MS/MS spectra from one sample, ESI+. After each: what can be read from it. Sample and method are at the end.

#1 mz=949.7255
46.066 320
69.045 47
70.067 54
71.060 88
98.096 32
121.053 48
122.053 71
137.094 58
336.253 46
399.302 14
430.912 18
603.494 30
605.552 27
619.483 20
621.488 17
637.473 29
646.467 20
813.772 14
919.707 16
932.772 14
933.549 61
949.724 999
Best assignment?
Small ions: 71.060 C3H7N2+, 69.045 C3H5N2+, 46.066 C2H8N+.

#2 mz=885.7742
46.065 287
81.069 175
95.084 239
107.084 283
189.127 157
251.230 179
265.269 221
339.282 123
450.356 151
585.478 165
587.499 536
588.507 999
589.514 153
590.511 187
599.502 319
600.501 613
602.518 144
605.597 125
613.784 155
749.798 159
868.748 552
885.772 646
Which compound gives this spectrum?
Neutral losses: NH3 to 868.748. Small ions: 46.065 C2H8N+.

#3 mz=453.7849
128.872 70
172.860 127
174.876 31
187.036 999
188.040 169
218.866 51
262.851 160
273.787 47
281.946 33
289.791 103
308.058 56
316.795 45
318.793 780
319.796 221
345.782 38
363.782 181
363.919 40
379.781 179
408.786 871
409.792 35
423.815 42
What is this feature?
Reads as inorganic or metal-containing ion. (p = 0.80).

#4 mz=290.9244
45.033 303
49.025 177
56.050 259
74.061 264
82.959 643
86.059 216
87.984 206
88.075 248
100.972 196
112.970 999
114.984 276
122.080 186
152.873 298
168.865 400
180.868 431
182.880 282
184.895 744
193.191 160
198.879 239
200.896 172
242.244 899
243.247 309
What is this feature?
Small ions: 74.061 C3H8NO+, 56.050 C3H6N+, 45.033 C2H5O+.

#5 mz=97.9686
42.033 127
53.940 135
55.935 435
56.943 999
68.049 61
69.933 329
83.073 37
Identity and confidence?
Reads as inorganic or metal-containing ion. (p = 0.80).

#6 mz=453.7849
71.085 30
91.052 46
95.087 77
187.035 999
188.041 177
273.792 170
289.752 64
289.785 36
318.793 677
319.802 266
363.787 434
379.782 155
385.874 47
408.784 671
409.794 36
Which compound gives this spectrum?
Reads as inorganic or metal-containing ion. (p = 0.80).

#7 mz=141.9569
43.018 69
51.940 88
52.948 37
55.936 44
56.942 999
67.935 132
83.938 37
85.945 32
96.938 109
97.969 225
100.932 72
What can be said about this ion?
Reads as inorganic or metal-containing ion. (p = 0.80).

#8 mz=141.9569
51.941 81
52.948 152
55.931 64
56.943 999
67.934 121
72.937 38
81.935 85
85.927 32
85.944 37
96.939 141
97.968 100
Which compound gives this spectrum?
Reads as inorganic or metal-containing ion. (p = 0.80).

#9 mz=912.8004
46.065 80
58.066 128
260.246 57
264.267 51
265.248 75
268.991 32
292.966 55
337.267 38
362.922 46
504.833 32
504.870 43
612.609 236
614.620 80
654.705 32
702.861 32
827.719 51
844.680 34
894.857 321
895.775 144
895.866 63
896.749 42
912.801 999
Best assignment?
Assigned ions: 895.775 C58H103O6+, 827.719 C57H95O3+, 614.620 C42H80NO+, 612.609 C42H78NO+. Best ion formula, uncertain: C58H106NO6+.

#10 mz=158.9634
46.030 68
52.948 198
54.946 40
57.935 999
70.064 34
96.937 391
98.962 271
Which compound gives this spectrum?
Reads as inorganic or metal-containing ion. (p = 0.80).

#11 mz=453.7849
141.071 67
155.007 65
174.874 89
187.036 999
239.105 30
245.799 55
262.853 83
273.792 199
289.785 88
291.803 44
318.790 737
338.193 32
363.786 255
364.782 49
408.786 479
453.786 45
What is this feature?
Reads as inorganic or metal-containing ion. (p = 0.80).

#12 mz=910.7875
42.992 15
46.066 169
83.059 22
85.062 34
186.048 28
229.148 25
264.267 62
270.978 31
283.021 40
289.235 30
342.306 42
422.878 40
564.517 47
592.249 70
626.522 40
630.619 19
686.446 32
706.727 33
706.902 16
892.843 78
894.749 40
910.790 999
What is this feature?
Fragment formulas: 564.517 C39H66NO+, 264.267 C18H34N+. Best ion formula, uncertain: C58H104NO6+.

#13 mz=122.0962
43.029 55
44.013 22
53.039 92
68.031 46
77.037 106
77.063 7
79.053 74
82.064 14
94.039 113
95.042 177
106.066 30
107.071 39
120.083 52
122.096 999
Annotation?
Assigned ions: 106.066 C7H8N+, 79.053 C6H7+, 53.039 C4H5+. The ion is C8H12N+.

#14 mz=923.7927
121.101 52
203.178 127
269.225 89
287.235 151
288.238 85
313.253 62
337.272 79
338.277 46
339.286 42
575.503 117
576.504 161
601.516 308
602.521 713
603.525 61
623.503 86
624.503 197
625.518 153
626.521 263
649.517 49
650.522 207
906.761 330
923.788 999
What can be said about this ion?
Neutral losses: NH3 to 906.761. Small ions: 121.101 C9H13+.

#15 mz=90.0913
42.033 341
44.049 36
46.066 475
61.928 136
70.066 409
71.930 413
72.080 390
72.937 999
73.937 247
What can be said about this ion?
Peaks explained: 72.080 C4H10N+, 46.066 C2H8N+, 42.033 C2H4N+. C4H12NO+; most likely C4H11NO as [M+H]+. No structure assigned. Much of the strong signal is not assigned to this ion.

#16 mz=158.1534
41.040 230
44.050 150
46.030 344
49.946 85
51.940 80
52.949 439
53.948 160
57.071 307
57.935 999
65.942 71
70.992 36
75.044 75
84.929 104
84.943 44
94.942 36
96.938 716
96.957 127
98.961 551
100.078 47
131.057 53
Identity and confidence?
Best ion formula, uncertain: C9H20NO+. This spectrum alone may not be enough to confirm it. Much of the strong signal is not assigned to this ion.

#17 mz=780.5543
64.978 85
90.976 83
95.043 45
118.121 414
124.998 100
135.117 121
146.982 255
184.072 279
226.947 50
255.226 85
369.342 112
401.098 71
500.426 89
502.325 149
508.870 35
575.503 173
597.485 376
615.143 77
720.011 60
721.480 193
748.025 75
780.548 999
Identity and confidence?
Fragments: 721.480 C41H70O8P+, 184.072 C5H15NO4P+, 118.121 C6H16NO+. Probably PC 36:5, C44H78NO8P, as [M+H]+. (p = 0.90).

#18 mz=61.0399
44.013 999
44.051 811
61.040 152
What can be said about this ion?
Best ion formula, uncertain: CH5N2O+. (p = 0.55).
Chance of each structure for CH4N2O [M+H]+: Urea, NC(N)=O, p=0.45; none of these, p=0.55

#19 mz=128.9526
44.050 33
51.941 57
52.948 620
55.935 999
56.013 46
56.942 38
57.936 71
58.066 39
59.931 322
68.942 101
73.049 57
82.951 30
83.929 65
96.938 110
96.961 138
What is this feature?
Reads as inorganic or metal-containing ion. (p = 0.80).

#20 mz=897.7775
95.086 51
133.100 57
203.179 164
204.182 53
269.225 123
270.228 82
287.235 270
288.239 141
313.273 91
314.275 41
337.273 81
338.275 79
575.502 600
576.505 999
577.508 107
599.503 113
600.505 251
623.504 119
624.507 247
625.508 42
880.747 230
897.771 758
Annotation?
Neutral losses: NH3 to 880.747. Small ions: 95.086 C7H11+.

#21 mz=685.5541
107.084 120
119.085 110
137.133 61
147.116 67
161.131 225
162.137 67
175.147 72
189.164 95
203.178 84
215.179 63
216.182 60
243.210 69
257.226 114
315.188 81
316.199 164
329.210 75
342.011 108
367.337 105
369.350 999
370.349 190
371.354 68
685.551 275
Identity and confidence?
Small ions: 137.133 C10H17+.

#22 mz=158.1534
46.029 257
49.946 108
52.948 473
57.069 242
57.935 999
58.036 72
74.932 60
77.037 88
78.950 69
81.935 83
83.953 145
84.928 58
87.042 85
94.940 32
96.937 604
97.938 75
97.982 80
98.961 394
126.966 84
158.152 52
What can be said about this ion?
Best ion formula, uncertain: C9H20NO+. This spectrum alone may not be enough to confirm it. Much of the strong signal is not assigned to this ion.

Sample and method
Species: Homo sapiens
Instrument: 6545 Q-TOF LC/MS
Title: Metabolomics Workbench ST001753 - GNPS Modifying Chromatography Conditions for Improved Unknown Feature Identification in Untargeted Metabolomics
